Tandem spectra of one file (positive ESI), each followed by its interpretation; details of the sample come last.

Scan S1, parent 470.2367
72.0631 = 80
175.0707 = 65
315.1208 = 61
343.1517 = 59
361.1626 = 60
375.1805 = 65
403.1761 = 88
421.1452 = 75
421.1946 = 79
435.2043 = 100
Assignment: Likely formula C23H32O9 ([M+NH4]+, ion C23H36NO9+). tR 7.4 min.

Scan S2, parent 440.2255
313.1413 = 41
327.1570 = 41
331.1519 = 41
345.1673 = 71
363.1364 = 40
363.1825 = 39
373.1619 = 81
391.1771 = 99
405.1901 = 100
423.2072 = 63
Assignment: Likely formula C22H30O8 ([M+NH4]+, ion C22H34NO8+). tR 7.4 min.

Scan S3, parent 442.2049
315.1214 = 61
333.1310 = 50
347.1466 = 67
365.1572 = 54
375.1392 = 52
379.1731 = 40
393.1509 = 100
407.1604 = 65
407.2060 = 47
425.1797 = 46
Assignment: Composition C21H32NO9+; not identified further. tR 7.1 min.

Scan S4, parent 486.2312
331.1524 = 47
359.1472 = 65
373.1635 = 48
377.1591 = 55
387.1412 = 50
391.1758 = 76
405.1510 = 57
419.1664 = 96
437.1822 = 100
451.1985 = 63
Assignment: Composition C23H36NO10+; not identified further. tR 7.3 min.

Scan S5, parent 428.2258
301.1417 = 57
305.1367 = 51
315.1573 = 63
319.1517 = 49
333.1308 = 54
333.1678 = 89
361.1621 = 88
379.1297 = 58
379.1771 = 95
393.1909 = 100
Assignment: Likely formula C21H30O8 ([M+NH4]+, ion C21H34NO8+). tR 7.4 min.

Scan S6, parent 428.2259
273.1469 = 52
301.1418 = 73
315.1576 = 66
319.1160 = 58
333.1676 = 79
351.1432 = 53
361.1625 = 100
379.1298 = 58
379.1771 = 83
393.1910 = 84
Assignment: Likely formula C21H30O8 ([M+NH4]+, ion C21H34NO8+). tR 7.4 min.

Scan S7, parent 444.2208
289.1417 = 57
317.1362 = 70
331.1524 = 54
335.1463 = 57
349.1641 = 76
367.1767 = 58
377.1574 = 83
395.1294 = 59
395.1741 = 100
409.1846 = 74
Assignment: Likely formula C21H30O9 ([M+NH4]+, ion C21H34NO9+). tR 7.4 min.

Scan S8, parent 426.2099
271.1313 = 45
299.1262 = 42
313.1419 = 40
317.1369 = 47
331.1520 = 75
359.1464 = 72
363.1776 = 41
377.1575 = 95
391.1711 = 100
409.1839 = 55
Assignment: Likely formula C21H28O8 ([M+NH4]+, ion C21H32NO8+). tR 7.1 min.

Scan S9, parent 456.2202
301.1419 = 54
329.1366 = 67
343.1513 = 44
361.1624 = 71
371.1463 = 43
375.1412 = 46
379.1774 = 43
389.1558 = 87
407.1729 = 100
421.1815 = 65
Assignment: Likely formula C22H30O9 ([M+NH4]+, ion C22H34NO9+). tR 7.1 min.

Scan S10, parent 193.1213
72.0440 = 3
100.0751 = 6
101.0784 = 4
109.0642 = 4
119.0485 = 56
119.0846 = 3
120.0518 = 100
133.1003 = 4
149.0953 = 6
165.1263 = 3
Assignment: Composition C12H17O2+; not identified further. tR 7.3 min.

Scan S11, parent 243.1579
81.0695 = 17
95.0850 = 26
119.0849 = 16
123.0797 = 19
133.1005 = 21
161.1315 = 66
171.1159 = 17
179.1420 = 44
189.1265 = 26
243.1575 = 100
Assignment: Likely formula C13H22O4 ([M+H]+, ion C13H23O4+). Likely class: Fatty Acyls. tR 7.1 min.

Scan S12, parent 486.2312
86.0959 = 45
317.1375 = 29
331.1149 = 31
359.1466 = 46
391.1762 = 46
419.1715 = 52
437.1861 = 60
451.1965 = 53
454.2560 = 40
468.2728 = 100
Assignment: Composition C23H36NO10+; not identified further. tR 7.1 min.

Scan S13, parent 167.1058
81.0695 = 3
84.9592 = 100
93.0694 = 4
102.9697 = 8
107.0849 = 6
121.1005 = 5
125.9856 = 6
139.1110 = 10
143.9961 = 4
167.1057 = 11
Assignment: Composition C10H15O2+; not identified further. Much of the strong signal is not assigned to this ion. tR 7.2 min.

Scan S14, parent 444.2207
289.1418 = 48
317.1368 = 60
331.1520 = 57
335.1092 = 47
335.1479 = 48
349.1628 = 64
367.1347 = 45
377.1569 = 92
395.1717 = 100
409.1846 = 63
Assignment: Likely formula C21H30O9 ([M+NH4]+, ion C21H34NO9+). tR 7.1 min.

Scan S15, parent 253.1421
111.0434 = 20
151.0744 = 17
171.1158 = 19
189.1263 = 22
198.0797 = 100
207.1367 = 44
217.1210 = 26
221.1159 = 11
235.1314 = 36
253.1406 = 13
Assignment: Likely formula C14H20O4 ([M+H]+, ion C14H21O4+). tR 7.2 min.

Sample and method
Listed for the study as a whole: environmental samples, Synechococcus
Instrument: Q Exactive Plus
Study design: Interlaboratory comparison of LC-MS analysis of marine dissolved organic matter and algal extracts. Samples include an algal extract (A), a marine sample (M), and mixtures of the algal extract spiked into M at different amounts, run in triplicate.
Preparation in this study: Solid-phase extraction (PPL) of marine DOM; reversed-phase LC-MS/MS, positive mode, Q Exactive Plus.
Material: marine dissolved organic matter mixed with algal extract
Method: positive mode MS2, Q Exactive Plus
Title: DOM Inter-Laboratory-LCMS-2021-Lab030
Keywords: DOM, Interlab study
MassIVE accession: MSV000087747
